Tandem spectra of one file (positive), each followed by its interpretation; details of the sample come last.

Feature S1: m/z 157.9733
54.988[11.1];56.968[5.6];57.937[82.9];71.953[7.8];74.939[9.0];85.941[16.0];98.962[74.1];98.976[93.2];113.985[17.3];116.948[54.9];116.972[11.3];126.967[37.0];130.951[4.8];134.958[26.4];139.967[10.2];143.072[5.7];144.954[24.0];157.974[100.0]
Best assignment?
Likely inorganic or metal-containing ion. Confidence 0.80. Retention 9.6 min.

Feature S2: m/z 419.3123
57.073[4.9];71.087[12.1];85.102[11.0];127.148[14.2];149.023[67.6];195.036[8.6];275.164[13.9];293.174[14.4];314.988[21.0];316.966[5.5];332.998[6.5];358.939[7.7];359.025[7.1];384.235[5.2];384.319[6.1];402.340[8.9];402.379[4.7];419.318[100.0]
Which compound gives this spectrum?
Likely formula C26H42O4 ([M+H]+, ion C26H43O4+). Class: Benzene and substituted derivatives. Confidence 0.84. Retention 9.7 min.
Chance of each structure for C26H42O4 [M+H]+: 0.22 Diisononyl phthalate, CC(C)CCCCCCOC(=O)c1ccccc1C(=O)OCCCCCCC(C)C; 0.07 Bis(3,5,5-trimethylhexyl) phthalate, CC(CCOC(=O)c1ccccc1C(=O)OCCC(C)CC(C)(C)C)CC(C)(C)C; 0.71 none of these
Peak assignments: m/z 419.318 C26H43O4+ (precursor); m/z 293.174 C17H25O4+ (C9H18 lost); m/z 275.164 C17H23O3+ (C9H20O lost); m/z 149.023 C8H5O3+; m/z 127.148 C9H19+; m/z 85.102 C6H13+; m/z 71.087 C5H11+

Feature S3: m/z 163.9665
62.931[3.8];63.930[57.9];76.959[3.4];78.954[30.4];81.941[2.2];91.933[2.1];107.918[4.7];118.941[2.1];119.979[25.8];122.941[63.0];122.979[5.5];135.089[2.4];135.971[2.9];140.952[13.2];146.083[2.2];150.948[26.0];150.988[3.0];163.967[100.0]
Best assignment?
Likely inorganic or metal-containing ion. Confidence 0.80. Retention 9.7 min.

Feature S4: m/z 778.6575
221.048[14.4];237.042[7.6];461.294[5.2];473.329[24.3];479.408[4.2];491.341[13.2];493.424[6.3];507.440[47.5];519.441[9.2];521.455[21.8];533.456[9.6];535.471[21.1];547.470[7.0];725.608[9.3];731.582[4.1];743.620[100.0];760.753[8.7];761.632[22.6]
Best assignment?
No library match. Formula: undetermined. Mass differences fit NH3 to 761.632, H2O + NH3 to 743.620. Retention 9.8 min.

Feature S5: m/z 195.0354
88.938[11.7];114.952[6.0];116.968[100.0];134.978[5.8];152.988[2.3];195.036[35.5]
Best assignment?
Likely inorganic or metal-containing ion. Confidence 0.80. Retention 9.8 min.

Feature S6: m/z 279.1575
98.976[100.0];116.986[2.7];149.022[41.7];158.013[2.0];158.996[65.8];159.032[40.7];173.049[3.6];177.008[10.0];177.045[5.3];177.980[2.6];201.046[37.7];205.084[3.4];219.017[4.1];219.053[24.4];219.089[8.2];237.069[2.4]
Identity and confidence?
Probably not a sample metabolite as such: calcium adduct ion, CaC10H27N2O4+. Confidence 0.73. Retention 9.9 min.

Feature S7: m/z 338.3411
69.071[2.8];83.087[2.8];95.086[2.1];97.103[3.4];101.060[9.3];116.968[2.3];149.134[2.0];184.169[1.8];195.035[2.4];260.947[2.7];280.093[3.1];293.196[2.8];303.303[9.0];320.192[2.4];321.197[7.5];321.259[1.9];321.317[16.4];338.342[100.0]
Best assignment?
Probably FA 22:1 amide, C22H43NO, as [M+H]+. Retention 9.9 min.

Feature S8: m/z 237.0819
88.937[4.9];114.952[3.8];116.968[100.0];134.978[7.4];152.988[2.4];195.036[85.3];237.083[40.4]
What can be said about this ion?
Probably not a sample metabolite as such: calcium adduct ion, CaC8H21O3S+. Confidence 0.93. Retention 10.0 min.

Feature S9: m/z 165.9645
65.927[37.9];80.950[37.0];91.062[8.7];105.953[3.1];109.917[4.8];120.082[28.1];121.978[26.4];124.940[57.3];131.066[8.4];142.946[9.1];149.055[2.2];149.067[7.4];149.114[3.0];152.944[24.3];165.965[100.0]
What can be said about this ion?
Likely inorganic or metal-containing ion. Confidence 0.80. Retention 10.8 min.

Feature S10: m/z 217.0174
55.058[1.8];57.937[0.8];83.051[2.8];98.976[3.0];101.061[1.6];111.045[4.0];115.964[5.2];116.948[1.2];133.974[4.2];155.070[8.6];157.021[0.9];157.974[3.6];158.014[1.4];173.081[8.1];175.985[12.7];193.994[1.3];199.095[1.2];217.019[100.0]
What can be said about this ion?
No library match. Formula: undetermined. Fragments with one fitting formula: 111.045 C6H7O2+, 83.051 C5H7O+. Retention 10.8 min.

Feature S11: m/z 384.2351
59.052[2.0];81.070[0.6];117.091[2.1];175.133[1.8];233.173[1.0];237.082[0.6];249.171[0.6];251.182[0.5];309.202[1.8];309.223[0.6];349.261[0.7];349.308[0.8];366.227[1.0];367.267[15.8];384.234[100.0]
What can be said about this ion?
Ion formula C18H35NNaO6+; adduct and structure open. This ion alone may not settle the call. Retention 10.8 min.

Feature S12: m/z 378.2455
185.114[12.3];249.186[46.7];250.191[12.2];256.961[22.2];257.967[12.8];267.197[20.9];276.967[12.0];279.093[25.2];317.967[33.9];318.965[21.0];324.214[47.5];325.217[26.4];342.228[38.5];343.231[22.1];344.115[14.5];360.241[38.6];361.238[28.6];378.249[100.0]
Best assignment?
Likely formula C18H35NO7 ([M+H]+, ion C18H36NO7+). Retention 10.9 min.

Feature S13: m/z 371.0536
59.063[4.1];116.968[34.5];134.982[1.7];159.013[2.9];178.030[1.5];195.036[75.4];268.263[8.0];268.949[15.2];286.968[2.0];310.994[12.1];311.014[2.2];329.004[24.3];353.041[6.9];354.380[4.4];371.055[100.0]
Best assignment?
Likely metal adduct ion. Confidence 0.78. Retention 10.9 min.

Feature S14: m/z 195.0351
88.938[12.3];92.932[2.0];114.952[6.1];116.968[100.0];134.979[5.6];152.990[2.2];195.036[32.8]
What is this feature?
Likely inorganic or metal-containing ion. Confidence 0.80. Retention 11.1 min.

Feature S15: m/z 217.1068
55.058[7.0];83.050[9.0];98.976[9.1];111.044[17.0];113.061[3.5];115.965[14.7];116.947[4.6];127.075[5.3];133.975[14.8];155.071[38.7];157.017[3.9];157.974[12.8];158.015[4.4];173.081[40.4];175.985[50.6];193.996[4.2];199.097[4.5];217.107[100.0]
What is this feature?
Ion formula C10H17O5+; adduct and structure open. Confidence 0.93. Retention 11.1 min.
Peak assignments: m/z 217.107 C10H17O5+ (precursor); m/z 199.097 C10H15O4+ (H2O lost); m/z 173.081 C8H13O4+ (C2H4O lost); m/z 155.071 C8H11O3+ (C2H6O2 lost); m/z 127.075 C7H11O2+ (C3H6O3 lost); m/z 113.061 C6H9O2+ (C4H8O3 lost); m/z 111.044 C6H7O2+ (C4H10O3 lost); m/z 83.050 C5H7O+ (C5H10O4 lost)

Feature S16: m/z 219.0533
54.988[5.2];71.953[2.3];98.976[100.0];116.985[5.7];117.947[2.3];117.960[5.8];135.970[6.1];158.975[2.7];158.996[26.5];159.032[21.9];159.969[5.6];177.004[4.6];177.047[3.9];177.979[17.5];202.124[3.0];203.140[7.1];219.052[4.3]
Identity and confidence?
Likely metal adduct ion. Confidence 0.60. Retention 11.2 min.

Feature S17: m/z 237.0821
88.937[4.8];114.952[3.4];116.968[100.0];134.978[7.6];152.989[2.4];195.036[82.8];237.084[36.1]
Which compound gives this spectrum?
Probably not a sample metabolite as such: calcium adduct ion, CaC8H21O3S+. Confidence 0.93. Retention 11.2 min.

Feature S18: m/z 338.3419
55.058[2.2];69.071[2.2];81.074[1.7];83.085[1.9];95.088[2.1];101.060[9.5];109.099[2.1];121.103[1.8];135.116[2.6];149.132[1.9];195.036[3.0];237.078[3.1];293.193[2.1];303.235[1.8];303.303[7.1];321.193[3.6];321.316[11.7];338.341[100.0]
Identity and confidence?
Ion formula C22H44NO+; adduct and structure open. Retention 11.2 min.

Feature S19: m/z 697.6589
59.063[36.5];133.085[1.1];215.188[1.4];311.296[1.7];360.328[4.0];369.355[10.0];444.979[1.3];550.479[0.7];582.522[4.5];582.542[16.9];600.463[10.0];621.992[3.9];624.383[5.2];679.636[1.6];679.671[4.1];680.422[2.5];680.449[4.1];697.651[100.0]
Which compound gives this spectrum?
Ion formula C44H86N2NaO2+; adduct and structure open. This ion alone may not settle the call. Retention 11.2 min.

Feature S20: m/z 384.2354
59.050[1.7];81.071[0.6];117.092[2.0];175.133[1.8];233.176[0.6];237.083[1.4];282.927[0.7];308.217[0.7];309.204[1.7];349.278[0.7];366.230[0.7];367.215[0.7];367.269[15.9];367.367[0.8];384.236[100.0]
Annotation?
Ion formula C18H35NNaO6+; adduct and structure open. This ion alone may not settle the call. Retention 11.3 min.

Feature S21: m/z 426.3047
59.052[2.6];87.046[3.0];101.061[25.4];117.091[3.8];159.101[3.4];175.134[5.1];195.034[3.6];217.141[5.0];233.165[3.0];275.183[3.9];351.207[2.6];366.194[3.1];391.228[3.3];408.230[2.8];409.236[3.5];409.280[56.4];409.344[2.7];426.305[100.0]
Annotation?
Best ion formula, uncertain: C20H44NO8+. The call may need more than this one scan. Confidence 0.54. Retention 11.3 min.
Peak assignments: m/z 426.305 C20H44NO8+ (precursor); m/z 409.280 C20H41O8+ (NH3 lost); m/z 175.134 C9H19O3+; m/z 159.101 C8H15O3+; m/z 117.091 C6H13O2+; m/z 101.061 C5H9O2+

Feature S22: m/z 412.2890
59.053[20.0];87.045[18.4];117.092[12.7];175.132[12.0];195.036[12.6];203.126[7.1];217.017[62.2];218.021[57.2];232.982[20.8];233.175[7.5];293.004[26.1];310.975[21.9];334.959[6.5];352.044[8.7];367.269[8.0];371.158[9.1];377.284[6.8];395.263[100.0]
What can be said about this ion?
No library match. Formula: undetermined. Mass differences fit NH3 to 395.263. Fragments with one fitting formula: 87.045 C4H7O2+. Retention 11.3 min.

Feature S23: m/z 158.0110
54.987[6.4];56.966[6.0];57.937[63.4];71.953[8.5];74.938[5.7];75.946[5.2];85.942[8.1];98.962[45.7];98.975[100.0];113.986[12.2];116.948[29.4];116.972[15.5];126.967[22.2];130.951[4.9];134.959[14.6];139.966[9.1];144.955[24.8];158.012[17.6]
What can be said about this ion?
Likely inorganic or metal-containing ion. Confidence 0.80. Retention 11.5 min.

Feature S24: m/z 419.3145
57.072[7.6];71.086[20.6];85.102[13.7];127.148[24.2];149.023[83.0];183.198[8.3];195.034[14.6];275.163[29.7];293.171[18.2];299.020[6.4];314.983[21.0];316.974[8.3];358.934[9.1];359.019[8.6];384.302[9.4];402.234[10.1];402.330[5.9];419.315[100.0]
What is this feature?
Ion formula C26H43O4+; adduct and structure open. Class: Benzene and substituted derivatives. A better scan would help confirm this. Confidence 0.98. Retention 11.5 min.
Chance of each structure for C26H42O4 [M+H]+: 0.25 Diisononyl phthalate, CC(C)CCCCCCOC(=O)c1ccccc1C(=O)OCCCCCCC(C)C; 0.05 bis(4,5-dimethylheptyl) benzene-1,2-dicarboxylate, CCC(C)C(C)CCCOC(=O)c1ccccc1C(=O)OCCCC(C)C(C)CC; 0.04 bis(4,6-dimethylheptyl) benzene-1,2-dicarboxylate, CC(C)CC(C)CCCOC(=O)c1ccccc1C(=O)OCCCC(C)CC(C)C; 0.04 CCCCC(C)CCCOC(=O)c1ccccc1C(=O)OCCCCCCC(C)C; 0.03 bis(4,5,5-trimethylhexyl) benzene-1,2-dicarboxylate, CC(CCCOC(=O)c1ccccc1C(=O)OCCCC(C)C(C)(C)C)C(C)(C)C; 0.59 none of these
Peak assignments: m/z 419.315 C26H43O4+ (precursor); m/z 275.163 C17H23O3+ (C9H20O lost); m/z 149.023 C8H5O3+; m/z 127.148 C9H19+; m/z 85.102 C6H13+; m/z 71.086 C5H11+

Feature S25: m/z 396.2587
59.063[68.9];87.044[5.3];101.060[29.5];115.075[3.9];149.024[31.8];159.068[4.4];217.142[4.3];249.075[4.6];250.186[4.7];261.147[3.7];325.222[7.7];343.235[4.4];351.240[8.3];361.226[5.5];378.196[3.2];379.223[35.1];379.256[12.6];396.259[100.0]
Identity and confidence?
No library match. Formula: undetermined. Mass differences fit CH3NO to 351.240. Fragments with one fitting formula: 87.044 C4H7O2+. Retention 11.5 min.

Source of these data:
Source: Homo sapiens
Study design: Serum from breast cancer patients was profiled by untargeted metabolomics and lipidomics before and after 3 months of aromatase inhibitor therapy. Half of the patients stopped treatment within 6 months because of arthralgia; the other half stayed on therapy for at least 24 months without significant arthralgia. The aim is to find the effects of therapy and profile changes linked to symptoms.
Run details: run type: standard; method: positive mode; material: lipid standards
Dataset: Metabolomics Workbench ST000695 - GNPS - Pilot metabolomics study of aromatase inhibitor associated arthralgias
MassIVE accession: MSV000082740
